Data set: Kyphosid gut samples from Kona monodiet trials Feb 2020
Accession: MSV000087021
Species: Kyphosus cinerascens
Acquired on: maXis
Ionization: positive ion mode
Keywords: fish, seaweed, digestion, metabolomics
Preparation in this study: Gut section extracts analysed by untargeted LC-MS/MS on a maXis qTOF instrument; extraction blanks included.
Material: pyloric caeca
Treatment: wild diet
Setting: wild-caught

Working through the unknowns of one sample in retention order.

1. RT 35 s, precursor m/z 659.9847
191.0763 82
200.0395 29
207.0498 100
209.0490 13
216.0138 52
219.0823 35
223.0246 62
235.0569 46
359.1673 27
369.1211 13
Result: Reads as inorganic or metal-containing ion. This scan alone may not settle the call.

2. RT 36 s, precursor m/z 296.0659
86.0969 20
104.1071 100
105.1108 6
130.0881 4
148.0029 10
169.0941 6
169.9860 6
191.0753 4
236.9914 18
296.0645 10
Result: [M+K]+ of C8H20NO6P, probably Glycero-3-phosphocholine, C[N+](C)(C)CCOP(=O)([O-])OCC(O)CO. Class: Glycerophospholipids. This scan alone may not settle the call.
Structure candidates for C8H20NO6P [M+K]+, most likely first: Glycero-3-phosphocholine, C[N+](C)(C)CCOP(=O)([O-])OCC(O)CO, p=89%; something else, p=11%

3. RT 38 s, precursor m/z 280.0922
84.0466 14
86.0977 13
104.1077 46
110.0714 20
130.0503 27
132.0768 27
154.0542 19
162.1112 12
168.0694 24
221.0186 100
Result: Fragment formulas: 221.0186 C5H11NaO6P+, 130.0503 C5H8NO3+, 104.1077 C5H14NO+. Tentatively Glycero-3-phosphocholine, C[N+](C)(C)CCOP(=O)([O-])OCC(O)CO (C8H20NO6P, [M+Na]+). Class: Glycerophospholipids.
Structure candidates for C8H20NO6P [M+Na]+, most likely first: Glycero-3-phosphocholine, C[N+](C)(C)CCOP(=O)([O-])OCC(O)CO, p=58%; beta-glycerylphosphocholine, C[N+](C)(C)CCOP(=O)([O-])OC(CO)CO, p=9%; something else, p=33%

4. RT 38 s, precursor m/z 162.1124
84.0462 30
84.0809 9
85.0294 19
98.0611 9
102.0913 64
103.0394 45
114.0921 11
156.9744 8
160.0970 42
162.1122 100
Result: The ion is C7H16NO3+. This scan alone may not settle the call.

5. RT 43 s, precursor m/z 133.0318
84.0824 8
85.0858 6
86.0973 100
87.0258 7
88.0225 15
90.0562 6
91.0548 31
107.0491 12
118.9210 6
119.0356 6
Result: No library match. No formula scored well.

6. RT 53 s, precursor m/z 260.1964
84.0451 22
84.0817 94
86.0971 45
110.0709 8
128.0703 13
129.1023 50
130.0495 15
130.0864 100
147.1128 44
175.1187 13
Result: Fragment formulas: 130.0864 C6H12NO2+, 84.0817 C5H10N+. C12H26N3O3+; most likely C12H25N3O3 as [M+H]+. No structure assigned. Class: Carboxylic acids and derivatives.
Structure candidates for C12H25N3O3 [M+H]+, most likely first: isoleucyl-lysine, CCC(C)C(N)C(=O)NC(CCCCN)C(=O)O, p=20%; leucyllysine, CC(C)CC(N)C(=O)NC(CCCCN)C(=O)O, p=12%; something else, p=68%

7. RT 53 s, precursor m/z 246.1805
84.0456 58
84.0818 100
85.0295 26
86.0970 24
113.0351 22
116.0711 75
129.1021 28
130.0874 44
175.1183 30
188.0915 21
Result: Peaks explained: 116.0711 C5H10NO2+, 84.0818 C5H10N+. C11H24N3O3+; most likely C11H23N3O3 as [M+H]+. No structure assigned. Class: Carboxylic acids and derivatives.
Structure candidates for C11H23N3O3 [M+H]+, most likely first: Valyllysine, CC(C)C(N)C(=O)NC(CCCCN)C(=O)O, p=34%; Lysylvaline, CC(C)C(NC(=O)C(N)CCCCN)C(=O)O, p=17%; something else, p=49%

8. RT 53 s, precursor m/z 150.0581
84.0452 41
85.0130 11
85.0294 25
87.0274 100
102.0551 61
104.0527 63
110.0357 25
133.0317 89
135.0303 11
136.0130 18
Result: The ion is C5H12NO2S+. This scan alone may not settle the call.

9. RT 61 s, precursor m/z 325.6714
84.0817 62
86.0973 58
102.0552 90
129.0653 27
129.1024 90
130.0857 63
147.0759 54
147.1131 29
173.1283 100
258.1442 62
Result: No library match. No formula scored well. Small ions: 102.0552 C4H8NO2+.

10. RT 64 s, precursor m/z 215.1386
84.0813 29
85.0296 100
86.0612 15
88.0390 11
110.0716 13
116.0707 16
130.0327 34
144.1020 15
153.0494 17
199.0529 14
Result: The ion is C10H19N2O3+. Possibly formed in the source.

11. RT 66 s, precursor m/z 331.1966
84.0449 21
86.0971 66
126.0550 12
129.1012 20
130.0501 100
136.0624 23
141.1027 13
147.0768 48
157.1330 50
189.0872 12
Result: Fragment formulas: 130.0501 C5H8NO3+, 86.0971 C5H12N+. Ion formula probably C14H27N4O5+.

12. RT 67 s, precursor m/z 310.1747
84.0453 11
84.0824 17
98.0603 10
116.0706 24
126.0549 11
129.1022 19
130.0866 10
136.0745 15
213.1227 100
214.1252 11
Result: Main product ions: 213.1227 C10H17N2O3+, 130.0866 C6H12NO2+, 126.0549 C6H8NO2+, 116.0706 C5H10NO2+, 98.0603 C5H8NO+, 84.0453 C4H6NO+. [M+H]+ of C15H23N3O4; a weak lead is Pro-Pro-Pro, O=C(O)C1CCCN1C(=O)C1CCCN1C(=O)C1CCCN1 or something close to it.
Structure candidates for C15H23N3O4 [M+H]+, most likely first: Pro-Pro-Pro, O=C(O)C1CCCN1C(=O)C1CCCN1C(=O)C1CCCN1, p=51%; something else, p=49%

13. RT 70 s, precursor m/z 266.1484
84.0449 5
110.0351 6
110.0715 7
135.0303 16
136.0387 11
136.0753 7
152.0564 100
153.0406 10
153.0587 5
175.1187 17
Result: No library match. No formula scored well. Small ions: 110.0715 C5H8N3+, 110.0351 C4H4N3O+.

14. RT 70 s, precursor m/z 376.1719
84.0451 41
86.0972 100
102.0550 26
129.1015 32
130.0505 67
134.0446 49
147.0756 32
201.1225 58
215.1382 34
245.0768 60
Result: Main product ions: 245.0768 C9H13N2O6+, 134.0446 C4H8NO4+, 130.0505 C5H8NO3+, 86.0972 C5H12N+. Ion formula probably C15H26N3O8+.
Structure candidates for C15H25N3O8 [M+H]+, most likely first: Leu-Asp-Glu, CC(C)CC(N)C(=O)NC(CC(=O)O)C(=O)NC(CCC(=O)O)C(=O)O, p=23%; Leu-Glu-Asp, CC(C)CC(N)C(=O)NC(CCC(=O)O)C(=O)NC(CC(=O)O)C(=O)O, p=6%; Ile-Glu-Asp, CCC(C)C(N)C(=O)NC(CCC(=O)O)C(=O)NC(CC(=O)O)C(=O)O, p=4%; Ile-Asp-Glu, CCC(C)C(N)C(=O)NC(CC(=O)O)C(=O)NC(CCC(=O)O)C(=O)O, p=4%; Asp-Ile-Glu, CCC(C)C(NC(=O)C(N)CC(=O)O)C(=O)NC(CCC(=O)O)C(=O)O, p=4%; something else, p=59%

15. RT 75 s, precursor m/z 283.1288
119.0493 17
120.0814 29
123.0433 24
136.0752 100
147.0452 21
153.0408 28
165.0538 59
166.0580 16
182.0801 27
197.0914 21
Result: C13H19N2O5+; most likely C13H18N2O5 as [M+H]+. No structure assigned. This scan alone may not settle the call.
Structure candidates for C13H18N2O5 [M+H]+, most likely first: Thr-Tyr, CC(O)C(N)C(=O)NC(Cc1ccc(O)cc1)C(=O)O, p=30%; something else, p=70%
